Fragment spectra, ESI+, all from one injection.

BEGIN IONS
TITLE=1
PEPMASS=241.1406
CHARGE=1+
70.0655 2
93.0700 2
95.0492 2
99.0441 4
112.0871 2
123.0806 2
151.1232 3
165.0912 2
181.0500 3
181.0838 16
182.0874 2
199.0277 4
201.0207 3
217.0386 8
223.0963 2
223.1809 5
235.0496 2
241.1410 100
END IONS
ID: Small ions: 151.1232 C9H15N2+. Retention 99 s.

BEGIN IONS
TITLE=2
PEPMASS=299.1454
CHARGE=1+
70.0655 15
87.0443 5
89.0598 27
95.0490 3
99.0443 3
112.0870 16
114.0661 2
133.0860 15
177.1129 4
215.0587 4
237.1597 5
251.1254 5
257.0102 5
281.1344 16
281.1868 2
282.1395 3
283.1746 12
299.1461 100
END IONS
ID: Losses from the precursor: H2O to 281.1344. Small ions: 89.0598 C4H9O2+, 87.0443 C4H7O2+, 70.0655 C4H8N+. Often a marker: 89.0598 (polyethylene glycol unit), 70.0655 (proline immonium); isomers are possible. Retention 97 s.

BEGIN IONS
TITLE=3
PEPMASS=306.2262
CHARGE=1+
85.0650 29 C5H9O+
95.0489 18 C6H7O+
99.0438 18 C5H7O2+
101.0599 25 C5H9O2+
107.0852 17 C8H11+
109.0650 24 C7H9O+
116.0702 17
125.0962 30 C8H13O+
143.1068 100 C8H15O2+
149.0962 21 C10H13O+
167.1072 26 C10H15O2+
191.0701 30
207.1382 60 C13H19O2+ (loss of C2H13NO3)
225.1486 75 C13H21O3+ (loss of C2H11NO2)
226.1507 12
243.1594 62 C13H23O4+ (loss of C2H9NO)
244.1616 14
270.1689 16
END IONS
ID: Likely formula C15H28O5 ([M+NH4]+, ion C15H32NO5+). (p = 0.73). Retention 100 s.

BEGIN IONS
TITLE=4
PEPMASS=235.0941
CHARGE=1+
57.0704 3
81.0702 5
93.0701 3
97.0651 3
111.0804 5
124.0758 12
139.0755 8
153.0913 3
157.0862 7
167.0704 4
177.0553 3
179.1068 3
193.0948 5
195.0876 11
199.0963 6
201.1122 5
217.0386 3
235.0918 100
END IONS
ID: Small ions: 97.0651 C6H9O+, 93.0701 C7H9+, 81.0702 C6H9+, 57.0704 C4H9+. Retention 97 s.

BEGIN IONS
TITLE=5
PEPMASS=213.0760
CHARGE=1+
95.0492 15 C6H7O+
98.0602 12
99.0441 23 C5H7O2+
100.0474 13
107.0492 57 C7H7O+
109.0649 9 C7H9O+
116.0707 20
135.0441 8 C8H7O2+ (loss of C2H6O3)
135.0804 27 C9H11O+ (loss of CH2O4)
140.0468 35 C7H8O3+•
153.0911 12
155.0704 53 C8H11O3+ (loss of C2H2O2)
163.0391 39 C9H7O3+ (loss of CH6O2)
163.0755 32
167.0704 100 C9H11O3+ (loss of CH2O2)
168.0739 13
195.1017 28
195.1501 9
END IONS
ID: Tentatively Danielone, COc1cc(C(=O)CO)cc(OC)c1O (C10H12O5, [M+H]+). (p = 0.66). Retention 100 s.
Chance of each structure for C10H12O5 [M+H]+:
Danielone, COc1cc(C(=O)CO)cc(OC)c1O: 0.66
something else: 0.34

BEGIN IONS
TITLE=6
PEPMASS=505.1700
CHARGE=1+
84.0448 3
91.9270 4
137.0601 14 C8H9O2+
140.0680 22
203.0526 100 C6H12NaO6+
204.0583 4
205.0496 6 C11H9O4+
223.0594 5 C11H11O5+
325.1051 15 C17H18NaO5+
443.8438 4
505.1670 31 C23H30NaO11+ precursor
END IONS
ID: Likely Hovetrichoside A, COc1cc(C(CO)C(OC2OC(CO)C(O)C(O)C2O)c2ccc(O)c(OC)c2)ccc1O or a close isomer (C23H30O11, [M+Na]+). (p = 0.75). Retention 99 s.
Chance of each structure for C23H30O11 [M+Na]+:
Hovetrichoside A, COc1cc(C(CO)C(OC2OC(CO)C(O)C(O)C2O)c2ccc(O)c(OC)c2)ccc1O: 0.29
something else: 0.71

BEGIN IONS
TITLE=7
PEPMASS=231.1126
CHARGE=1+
83.0606 26 C4H7N2+
85.0649 11 C5H9O+
93.0699 12 C7H9+
95.0492 19 C6H7O+
95.0856 19 C7H11+
103.0543 10 C8H7+
107.0857 10 C8H11+
111.0443 15 C6H7O2+
131.0493 12 C9H7O+
135.0805 22 C9H11O+ (loss of C4H4N2O)
153.0912 14 C9H13O2+ (loss of C4H2N2)
155.0704 15
158.0965 22 C11H12N+ (loss of C2H3NO2)
171.0652 13
177.0910 10 C11H13O2+ (loss of C2H2N2)
195.1014 24
213.1116 13
231.1128 100 C13H15N2O2+ precursor
END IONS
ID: Likely formula C13H14N2O2 ([M+H]+, ion C13H15N2O2+). (p = 0.76). Retention 99 s.

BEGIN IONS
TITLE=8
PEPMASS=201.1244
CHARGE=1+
56.0500 8 C3H6N+
71.0495 8 C4H7O+
81.0701 7 C6H9+
95.0856 47 C7H11+
97.0649 12 C6H9O+
97.1013 20 C7H13+
99.0441 27 C5H7O2+
99.0805 7 C6H11O+
123.0805 25 C8H11O+ (loss of CH6N2O2)
127.0754 6 C7H11O2+ (loss of C2H6N2O)
137.0961 7
140.1070 100 C8H14NO+ (loss of CH3NO2)
141.1104 10
155.1068 9
156.1385 29
158.1177 31 C8H16NO2+ (loss of HNCO)
165.0912 10
183.1012 17
END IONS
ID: The ion is C9H17N2O3+. A better scan would help confirm this. (p = 0.95). Retention 99 s.

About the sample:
Organism or sample type: Homo sapiens
Instrument: Q Exactive
Study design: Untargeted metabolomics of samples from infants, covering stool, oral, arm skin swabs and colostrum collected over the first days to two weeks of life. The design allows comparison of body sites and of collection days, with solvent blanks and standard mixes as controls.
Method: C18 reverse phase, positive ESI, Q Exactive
Time: day 2
Material: feces
Extract: ethanol-water (9:1)
Keywords: SEED, untargeted metabolomics, fecal
Repository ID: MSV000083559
